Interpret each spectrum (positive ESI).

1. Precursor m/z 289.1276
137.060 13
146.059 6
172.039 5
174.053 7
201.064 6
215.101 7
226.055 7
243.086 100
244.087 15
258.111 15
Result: Losses from the precursor: C2H6O to 243.086. Candidate ion formulas, none certain: C14H17N4O3+ (score 0.10, explains 57%). Retention time: 52 s.

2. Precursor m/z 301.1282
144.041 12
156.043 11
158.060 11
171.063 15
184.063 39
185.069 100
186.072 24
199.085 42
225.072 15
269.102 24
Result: Losses from the precursor: CH4O to 269.102. Retention time: 60 s.

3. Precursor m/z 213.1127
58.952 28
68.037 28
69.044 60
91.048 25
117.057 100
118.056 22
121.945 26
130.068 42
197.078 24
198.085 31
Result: Ion formula probably C12H13N4+. Much of the strong signal is not assigned to this ion. Retention time: 66 s.

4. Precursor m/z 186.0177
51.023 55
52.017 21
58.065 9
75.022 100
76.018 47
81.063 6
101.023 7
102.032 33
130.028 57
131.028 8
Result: By mass alone: 51.023 C4H3+. Retention time: 108 s.

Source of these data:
Preparation in this study: Ethanol extracts partitioned with n-BuOH, analysed by UPLC-QTOF-MS/MS (Agilent 6545); pure compounds run as authentic standards.
Study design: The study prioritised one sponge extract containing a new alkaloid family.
Run type: standard
Method: UPLC-QTOF MS/MS, Agilent 6545
Title: Marine Specimens Lab
Accession: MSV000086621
